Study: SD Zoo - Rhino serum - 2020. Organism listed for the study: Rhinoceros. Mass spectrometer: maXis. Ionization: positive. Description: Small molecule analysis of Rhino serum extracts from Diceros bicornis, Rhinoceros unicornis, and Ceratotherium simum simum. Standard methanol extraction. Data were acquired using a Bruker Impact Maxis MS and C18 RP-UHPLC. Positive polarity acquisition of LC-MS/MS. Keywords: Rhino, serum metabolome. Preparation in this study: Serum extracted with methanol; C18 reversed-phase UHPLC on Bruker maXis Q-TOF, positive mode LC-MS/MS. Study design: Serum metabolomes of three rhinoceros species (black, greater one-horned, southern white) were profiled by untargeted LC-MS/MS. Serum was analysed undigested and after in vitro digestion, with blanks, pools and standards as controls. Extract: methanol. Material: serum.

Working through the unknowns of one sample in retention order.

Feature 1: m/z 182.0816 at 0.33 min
**++++, above 70% of base peak** 91.0547 [C7H7+ (loss of C2H5NO3)] 96.0449 [C5H6NO+ (loss of C4H6O2)] 136.0758 [C8H10NO+ (loss of CH2O2)]
**+++, 30-70%** 119.0495 [C8H7O+ (loss of CH5NO2)] 120.0471 123.0448 [C7H7O2+ (loss of C2H5NO)]
**++, 10-30%** 95.0504 [C6H7O+ (loss of C3H5NO2)] 107.0496 [C7H7O+ (loss of C2H5NO2)] 108.0457 [C6H6NO+ (loss of C3H6O2)] 110.0612 [C6H8NO+ (loss of C3H4O2)] 112.0401 [C5H6NO2+ (loss of C4H6O)] 122.0610 [C7H8NO+ (loss of C2H4O2)] 180.0661 182.0807 [C9H12NO3+ precursor]
Interpretation: [M+H]+ of C9H11NO3; best candidate, uncertain: Tyrosine, NC(Cc1ccc(O)cc1)C(=O)O. Likely class: Carboxylic acids and derivatives. A better scan would help confirm this. (p = 0.68).
Ranked candidates for C9H11NO3 [M+H]+: Tyrosine, NC(Cc1ccc(O)cc1)C(=O)O (68%); not listed (32%)

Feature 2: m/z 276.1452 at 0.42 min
**++++, above 70% of base peak** 138.0919 [C8H12NO+] 216.1237 [C10H18NO4+ (loss of C2H4O2)]
**++, 10-30%** 98.0602 [C5H8NO+] 100.0769 [C5H10NO+] 101.0609 [C5H9O2+] 138.0556 [C7H8NO2+] 142.0868 [C7H12NO2+] 156.1031 [C8H14NO2+] 176.0826 180.1017 [C10H14NO2+ (loss of C2H8O4)] 214.0508 217.1273 276.1426 [C12H22NO6+ precursor]
**+, below 10%** 230.1388 [C11H20NO4+ (loss of CH2O2)]
Interpretation: Likely formula C12H21NO6 ([M+H]+, ion C12H22NO6+). (p = 0.74)

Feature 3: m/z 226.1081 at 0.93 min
**++++, above 70% of base peak** 126.0564 [C6H8NO2+]
**++, 10-30%** 134.0629 152.0713 [C8H10NO2+ (loss of C3H6O2)] 226.1075 [C11H16NO4+ precursor]
**+, below 10%** 101.0611 [C5H9O2+] 107.0503 [C7H7O+] 121.0779 122.0599 [C7H8NO+] 127.0351 131.0702 [C6H11O3+ (loss of C5H5NO)] 140.0842 163.0861 178.0862 [C10H12NO2+ (loss of CH4O2)] 208.1004
Interpretation: Likely formula C11H15NO4 ([M+H]+, ion C11H16NO4+). (p = 0.83)

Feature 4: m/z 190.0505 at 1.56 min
**++++, above 70% of base peak** 162.0555 [C9H8NO2+ (loss of CO)]
**+++, 30-70%** 144.0452 [C9H6NO+ (loss of CH2O2)]
**++, 10-30%** 116.0504 [C8H6N+ (loss of C2H2O3)]
**+, below 10%** 72.9383 89.0388 [C7H5+] 163.0605
Interpretation: Tentatively Kynurenic acid, O=C(O)c1cc(=O)c2ccccc2[nH]1 or a related isomer (C10H7NO3, [M+H]+). Likely class: Quinolines and derivatives. (p = 0.54).
Ranked candidates for C10H7NO3 [M+H]+: Kynurenic acid, O=C(O)c1cc(=O)c2ccccc2[nH]1 (40%); 8-hydroxy-2-quinolinecarboxylic acid, O=C(O)c1ccc2cccc(O)c2n1 (5%); not listed (55%)

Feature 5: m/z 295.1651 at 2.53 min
**++++, above 70% of base peak** 195.1139 [C10H15N2O2+] 295.1655 [C15H23N2O4+ precursor]
**++, 10-30%** 101.0592 [C5H9O2+] 133.0769 [C8H9N2+] 180.1017 [C10H14NO2+]
**+, below 10%** 121.0744 135.0836 136.0755 [C8H10NO+] 137.0768 177.1006 178.0789 191.0855 194.1190 [C11H16NO2+] 196.1186
Interpretation: Tentative composition C15H23N2O4+. (p = 0.61)

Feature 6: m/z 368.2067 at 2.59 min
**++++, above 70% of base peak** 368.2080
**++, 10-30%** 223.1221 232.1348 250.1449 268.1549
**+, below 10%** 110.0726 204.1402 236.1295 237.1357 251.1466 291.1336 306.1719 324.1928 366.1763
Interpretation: Formula candidates: C19H30NO6+ 0.45. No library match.

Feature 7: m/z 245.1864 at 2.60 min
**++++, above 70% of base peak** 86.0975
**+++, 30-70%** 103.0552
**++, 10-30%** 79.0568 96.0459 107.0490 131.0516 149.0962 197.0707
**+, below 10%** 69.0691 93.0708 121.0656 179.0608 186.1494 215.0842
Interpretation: Fragments with one fitting formula: 86.0975 C5H12N+, 69.0691 C5H9+. Commonly read as 86.0975 (leucine or isoleucine immonium), though other structures fit. Formula candidates: C12H25N2O3+ 0.43. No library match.

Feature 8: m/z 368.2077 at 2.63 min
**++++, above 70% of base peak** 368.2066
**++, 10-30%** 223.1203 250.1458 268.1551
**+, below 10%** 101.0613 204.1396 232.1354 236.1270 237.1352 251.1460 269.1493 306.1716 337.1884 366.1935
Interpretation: Formula candidates: C19H30NO6+ 0.62. Under C19H30NO6+: main product ions: 306.1716 C17H24NO4+, 268.1551 C14H22NO4+, 251.1460 C18H19O+, 250.1458 C14H20NO3+, 237.1352 C10H21O6+, 232.1354 C14H18NO2+, 223.1203 C9H19O6+, 204.1396 C13H18NO+, 101.0613 C5H9O2+. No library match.

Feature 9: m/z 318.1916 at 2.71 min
**++++, above 70% of base peak** 258.1705 [C13H24NO4+ (loss of C2H4O2)]
**++, 10-30%** 123.0813 [C8H11O+] 203.0940 [C9H15O5+] 222.1489 [C13H20NO2+ (loss of C2H8O4)] 259.1730 318.1900 [C15H28NO6+ precursor]
**+, below 10%** 95.0865 [C7H11+] 100.0767 [C5H10NO+] 101.0609 [C5H9O2+] 119.0850 137.0945 140.1074 [C8H14NO+] 158.1168 219.1139
Interpretation: Tentative composition C15H28NO6+. (p = 0.79)

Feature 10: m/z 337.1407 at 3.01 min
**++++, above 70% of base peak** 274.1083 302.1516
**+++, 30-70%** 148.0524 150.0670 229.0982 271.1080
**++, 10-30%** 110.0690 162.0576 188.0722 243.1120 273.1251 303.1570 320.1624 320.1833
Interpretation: The ion is C16H21N2O6+. A better scan would help confirm this.

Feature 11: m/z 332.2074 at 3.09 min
**++++, above 70% of base peak** 272.1862 [C14H26NO4+ (loss of C2H4O2)]
**++, 10-30%** 137.0968 [C9H13O+] 236.1649 [C14H22NO2+ (loss of C2H8O4)] 273.1898 332.2076
**+, below 10%** 100.0766 [C5H10NO+] 101.0610 [C5H9O2+] 109.1024 [C8H13+] 112.0761 [C6H10NO+] 119.0860 154.1231 [C9H16NO+] 172.1336 [C9H18NO2+]
Interpretation: Likely formula C16H29NO6 ([M+H]+, ion C16H30NO6+). (p = 0.78)

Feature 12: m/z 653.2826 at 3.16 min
**++++, above 70% of base peak** 182.0816 [C9H12NO3+] 287.1405 [C16H19N2O3+]
**+++, 30-70%** 140.0713 [C7H10NO2+] 142.0863 [C7H12NO2+] 148.0758 [C9H10NO+] 164.0714 [C9H10NO2+] 321.1466 [C16H21N2O5+]
**++, 10-30%** 301.1154 303.1362 [C16H19N2O4+] 319.1319 [C16H19N2O5+] 322.1479 329.1534 609.2935 [C32H41N4O8+ (loss of CO2)] 653.2891 [C33H41N4O10+ precursor]
Interpretation: Tentative composition C33H41N4O10+. (p = 0.52)

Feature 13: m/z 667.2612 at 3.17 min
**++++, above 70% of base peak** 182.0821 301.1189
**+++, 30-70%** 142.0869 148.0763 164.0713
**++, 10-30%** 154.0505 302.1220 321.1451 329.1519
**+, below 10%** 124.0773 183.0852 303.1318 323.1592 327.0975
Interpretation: Fragments with one fitting formula: 124.0773 C7H10NO+. Formula: undetermined. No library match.

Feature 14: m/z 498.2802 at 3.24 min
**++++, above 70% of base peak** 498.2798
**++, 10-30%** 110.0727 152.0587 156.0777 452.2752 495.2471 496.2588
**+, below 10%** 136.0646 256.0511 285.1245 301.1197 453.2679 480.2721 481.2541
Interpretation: Neutral losses: NH3 to 481.2541, H2O to 480.2721, CH2O2 to 452.2752. Formula: undetermined. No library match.

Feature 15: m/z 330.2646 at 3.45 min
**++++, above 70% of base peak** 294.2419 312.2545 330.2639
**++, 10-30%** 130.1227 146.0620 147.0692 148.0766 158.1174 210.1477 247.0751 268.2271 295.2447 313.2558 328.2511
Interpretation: The ion is C18H36NO4+.
